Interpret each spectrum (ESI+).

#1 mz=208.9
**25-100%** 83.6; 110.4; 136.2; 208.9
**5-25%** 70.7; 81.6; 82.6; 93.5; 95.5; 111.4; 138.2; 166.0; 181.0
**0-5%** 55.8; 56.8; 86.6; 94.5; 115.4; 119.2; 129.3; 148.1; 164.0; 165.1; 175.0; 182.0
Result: Reads as inorganic or metal-containing ion. This scan alone may not settle the call. RT = 76 s

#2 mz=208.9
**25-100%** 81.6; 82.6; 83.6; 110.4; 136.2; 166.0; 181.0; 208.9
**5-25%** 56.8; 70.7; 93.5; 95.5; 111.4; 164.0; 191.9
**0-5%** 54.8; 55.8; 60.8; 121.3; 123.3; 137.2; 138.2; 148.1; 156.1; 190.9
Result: Reads as inorganic or metal-containing ion. This scan alone may not settle the call. RT = 77 s

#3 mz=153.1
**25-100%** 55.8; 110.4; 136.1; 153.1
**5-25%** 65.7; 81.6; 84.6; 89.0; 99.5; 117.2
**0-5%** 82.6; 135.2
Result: Best ion formula, uncertain: C5H6N5O+. The selected precursor is its M+1 isotope peak. RT = 127 s

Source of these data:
Sample origin: Pseudomonas aeruginosa
Instrument: timsTOF Pro
Preparation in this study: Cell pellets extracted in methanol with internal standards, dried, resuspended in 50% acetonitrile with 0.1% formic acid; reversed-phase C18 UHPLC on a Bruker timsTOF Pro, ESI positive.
Time: grown to OD600 about 2
Material: bacterial cell pellet
Strain: isolate MHH16050
Medium: LB medium
Method: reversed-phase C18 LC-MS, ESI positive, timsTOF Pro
Extract: methanol
Title: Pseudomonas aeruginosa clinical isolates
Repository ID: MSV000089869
